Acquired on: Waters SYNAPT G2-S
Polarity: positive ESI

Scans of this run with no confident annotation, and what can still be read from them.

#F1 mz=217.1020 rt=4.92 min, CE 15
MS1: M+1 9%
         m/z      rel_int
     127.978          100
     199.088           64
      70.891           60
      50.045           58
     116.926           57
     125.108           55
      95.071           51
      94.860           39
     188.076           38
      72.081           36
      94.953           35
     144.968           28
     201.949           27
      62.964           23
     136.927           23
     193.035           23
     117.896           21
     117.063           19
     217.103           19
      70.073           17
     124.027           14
Unassigned.

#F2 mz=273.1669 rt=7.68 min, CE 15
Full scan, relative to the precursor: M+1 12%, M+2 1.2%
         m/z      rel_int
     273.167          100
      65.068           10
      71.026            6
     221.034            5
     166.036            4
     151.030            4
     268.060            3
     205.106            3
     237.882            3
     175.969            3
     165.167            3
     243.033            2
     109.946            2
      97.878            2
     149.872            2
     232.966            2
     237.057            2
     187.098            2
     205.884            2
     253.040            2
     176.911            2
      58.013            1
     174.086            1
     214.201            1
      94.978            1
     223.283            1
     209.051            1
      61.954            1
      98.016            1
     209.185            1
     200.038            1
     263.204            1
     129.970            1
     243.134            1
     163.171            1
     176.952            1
Precursor loses C5H8 to 205.106.

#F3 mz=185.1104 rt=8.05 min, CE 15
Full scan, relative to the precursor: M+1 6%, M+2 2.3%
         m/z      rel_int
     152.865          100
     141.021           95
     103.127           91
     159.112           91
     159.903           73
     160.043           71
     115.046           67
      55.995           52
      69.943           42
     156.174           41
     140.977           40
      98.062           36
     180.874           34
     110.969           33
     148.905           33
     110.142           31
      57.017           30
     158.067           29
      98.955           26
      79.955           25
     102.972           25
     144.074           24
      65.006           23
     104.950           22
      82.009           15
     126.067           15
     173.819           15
Not annotated.

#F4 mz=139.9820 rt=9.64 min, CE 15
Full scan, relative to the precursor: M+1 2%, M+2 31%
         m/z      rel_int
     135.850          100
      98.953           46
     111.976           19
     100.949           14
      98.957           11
Reads as inorganic or metal-containing ion. A better scan would help confirm this.

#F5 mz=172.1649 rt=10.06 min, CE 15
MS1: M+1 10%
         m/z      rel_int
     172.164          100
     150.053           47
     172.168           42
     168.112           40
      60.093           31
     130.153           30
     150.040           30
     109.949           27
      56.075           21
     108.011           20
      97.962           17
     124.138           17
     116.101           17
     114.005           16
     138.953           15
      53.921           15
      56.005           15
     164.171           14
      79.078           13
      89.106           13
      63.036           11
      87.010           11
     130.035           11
Precursor loses C2H2O to 130.153, C4H8 to 116.101.

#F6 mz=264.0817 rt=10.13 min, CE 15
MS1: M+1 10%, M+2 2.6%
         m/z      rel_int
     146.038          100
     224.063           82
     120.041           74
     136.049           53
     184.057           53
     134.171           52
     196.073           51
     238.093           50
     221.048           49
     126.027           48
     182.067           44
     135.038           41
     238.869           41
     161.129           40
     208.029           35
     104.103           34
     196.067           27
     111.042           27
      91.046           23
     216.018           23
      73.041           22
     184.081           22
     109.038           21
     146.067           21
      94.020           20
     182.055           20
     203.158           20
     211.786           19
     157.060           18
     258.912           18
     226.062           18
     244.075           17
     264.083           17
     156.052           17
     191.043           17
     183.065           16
Precursor loses HF to 244.075, C5H7NO3 to 135.038.

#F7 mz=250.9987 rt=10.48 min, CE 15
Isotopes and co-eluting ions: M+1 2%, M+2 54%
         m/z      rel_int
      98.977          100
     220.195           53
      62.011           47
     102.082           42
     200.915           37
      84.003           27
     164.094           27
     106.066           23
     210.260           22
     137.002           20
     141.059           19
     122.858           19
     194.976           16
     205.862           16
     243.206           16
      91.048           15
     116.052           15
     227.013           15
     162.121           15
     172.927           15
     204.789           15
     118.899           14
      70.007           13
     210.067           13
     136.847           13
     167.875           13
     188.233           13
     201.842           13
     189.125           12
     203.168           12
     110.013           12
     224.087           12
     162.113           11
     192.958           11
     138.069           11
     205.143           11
No annotation.

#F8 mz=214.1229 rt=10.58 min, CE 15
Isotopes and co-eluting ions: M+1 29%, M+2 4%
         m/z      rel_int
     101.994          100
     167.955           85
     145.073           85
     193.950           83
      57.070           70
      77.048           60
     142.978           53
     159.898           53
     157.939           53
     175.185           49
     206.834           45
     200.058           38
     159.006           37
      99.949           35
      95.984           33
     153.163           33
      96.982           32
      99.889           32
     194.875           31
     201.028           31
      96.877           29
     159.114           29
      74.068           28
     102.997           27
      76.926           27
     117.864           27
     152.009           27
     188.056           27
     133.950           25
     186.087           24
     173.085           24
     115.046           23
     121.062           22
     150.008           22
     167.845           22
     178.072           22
Unassigned.

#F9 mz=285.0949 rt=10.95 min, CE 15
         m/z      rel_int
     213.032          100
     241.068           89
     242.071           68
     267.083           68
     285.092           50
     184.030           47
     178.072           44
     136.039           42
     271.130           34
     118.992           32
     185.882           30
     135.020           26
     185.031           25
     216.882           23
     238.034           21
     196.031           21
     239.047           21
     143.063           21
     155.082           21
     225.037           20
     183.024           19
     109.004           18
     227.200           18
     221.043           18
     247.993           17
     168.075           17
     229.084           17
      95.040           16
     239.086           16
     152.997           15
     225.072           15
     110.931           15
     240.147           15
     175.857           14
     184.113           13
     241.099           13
Precursor loses H2O to 267.083. The spectrum may be mixed.

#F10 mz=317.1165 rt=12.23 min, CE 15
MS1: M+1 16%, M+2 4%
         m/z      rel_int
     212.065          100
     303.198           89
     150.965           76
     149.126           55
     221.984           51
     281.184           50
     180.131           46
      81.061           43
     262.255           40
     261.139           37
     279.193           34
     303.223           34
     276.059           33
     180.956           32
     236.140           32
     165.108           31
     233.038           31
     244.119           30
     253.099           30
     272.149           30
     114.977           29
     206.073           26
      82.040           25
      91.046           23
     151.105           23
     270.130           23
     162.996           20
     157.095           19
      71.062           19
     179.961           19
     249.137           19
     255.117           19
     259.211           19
Precursor loses CH2O2 + H2O to 253.099.

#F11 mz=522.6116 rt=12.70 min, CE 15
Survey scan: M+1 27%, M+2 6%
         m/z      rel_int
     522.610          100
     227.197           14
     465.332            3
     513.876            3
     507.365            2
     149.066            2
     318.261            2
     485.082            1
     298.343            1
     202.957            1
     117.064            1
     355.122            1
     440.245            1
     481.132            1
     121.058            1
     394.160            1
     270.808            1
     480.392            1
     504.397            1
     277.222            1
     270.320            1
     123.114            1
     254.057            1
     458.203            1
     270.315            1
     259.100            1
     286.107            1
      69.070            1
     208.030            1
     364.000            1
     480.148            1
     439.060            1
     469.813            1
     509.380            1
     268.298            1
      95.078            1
No annotation.

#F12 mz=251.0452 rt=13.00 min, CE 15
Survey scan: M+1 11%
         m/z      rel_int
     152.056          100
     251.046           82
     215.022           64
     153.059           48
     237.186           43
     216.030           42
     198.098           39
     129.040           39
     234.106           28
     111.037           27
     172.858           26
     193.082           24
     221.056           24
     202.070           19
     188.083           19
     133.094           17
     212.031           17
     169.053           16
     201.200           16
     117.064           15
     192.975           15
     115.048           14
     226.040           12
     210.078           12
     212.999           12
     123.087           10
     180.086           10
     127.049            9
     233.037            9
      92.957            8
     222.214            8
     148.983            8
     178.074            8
Precursor loses 2 H2O to 215.022.

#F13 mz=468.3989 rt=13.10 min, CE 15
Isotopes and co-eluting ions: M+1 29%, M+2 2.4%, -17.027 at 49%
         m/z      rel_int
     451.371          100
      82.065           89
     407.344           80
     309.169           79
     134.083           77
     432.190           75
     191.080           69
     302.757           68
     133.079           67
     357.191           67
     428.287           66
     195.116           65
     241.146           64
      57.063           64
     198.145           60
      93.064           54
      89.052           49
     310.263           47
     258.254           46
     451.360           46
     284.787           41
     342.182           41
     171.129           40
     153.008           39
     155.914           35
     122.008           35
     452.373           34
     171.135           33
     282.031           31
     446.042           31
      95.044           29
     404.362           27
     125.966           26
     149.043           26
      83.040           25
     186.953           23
Precursor loses NH3 to 451.371.

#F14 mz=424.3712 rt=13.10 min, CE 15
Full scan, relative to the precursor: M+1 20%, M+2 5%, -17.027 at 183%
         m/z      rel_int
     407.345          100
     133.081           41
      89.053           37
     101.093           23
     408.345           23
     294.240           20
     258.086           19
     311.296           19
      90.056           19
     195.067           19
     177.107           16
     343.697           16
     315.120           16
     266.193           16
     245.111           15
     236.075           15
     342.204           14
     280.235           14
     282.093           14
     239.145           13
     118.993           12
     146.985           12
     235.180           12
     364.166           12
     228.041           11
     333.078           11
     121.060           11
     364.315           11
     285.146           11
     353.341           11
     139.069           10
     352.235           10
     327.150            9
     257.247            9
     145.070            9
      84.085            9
Precursor loses NH3 to 407.345.

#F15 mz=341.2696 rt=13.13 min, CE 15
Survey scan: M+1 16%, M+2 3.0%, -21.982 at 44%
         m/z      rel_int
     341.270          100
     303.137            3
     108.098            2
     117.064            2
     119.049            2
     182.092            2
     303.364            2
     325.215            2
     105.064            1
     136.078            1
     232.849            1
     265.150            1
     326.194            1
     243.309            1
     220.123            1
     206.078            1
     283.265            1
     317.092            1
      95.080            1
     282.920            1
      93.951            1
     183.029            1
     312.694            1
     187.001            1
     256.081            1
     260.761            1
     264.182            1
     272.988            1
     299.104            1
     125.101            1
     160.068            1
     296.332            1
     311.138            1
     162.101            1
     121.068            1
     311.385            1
Not annotated.

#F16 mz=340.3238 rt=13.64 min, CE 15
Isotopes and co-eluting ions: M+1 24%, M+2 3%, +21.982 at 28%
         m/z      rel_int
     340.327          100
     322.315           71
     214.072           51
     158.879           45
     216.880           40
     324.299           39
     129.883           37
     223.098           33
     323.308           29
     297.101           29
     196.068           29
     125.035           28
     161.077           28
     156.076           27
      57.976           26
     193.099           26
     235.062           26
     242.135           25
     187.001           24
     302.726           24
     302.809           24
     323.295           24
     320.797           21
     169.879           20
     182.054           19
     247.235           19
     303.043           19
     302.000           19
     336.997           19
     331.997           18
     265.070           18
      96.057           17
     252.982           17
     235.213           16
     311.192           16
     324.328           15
Precursor loses NH3 to 323.295, H2O to 322.315.

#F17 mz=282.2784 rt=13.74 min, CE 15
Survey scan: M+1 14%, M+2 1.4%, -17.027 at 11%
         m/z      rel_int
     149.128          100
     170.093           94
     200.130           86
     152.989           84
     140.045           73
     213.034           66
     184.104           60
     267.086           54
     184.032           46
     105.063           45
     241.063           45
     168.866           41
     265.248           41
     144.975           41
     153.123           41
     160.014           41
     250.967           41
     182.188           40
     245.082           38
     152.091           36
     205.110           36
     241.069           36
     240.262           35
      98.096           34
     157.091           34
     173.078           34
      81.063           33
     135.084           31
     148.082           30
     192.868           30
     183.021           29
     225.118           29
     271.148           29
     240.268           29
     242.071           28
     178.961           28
Precursor loses C2H2O to 240.268.
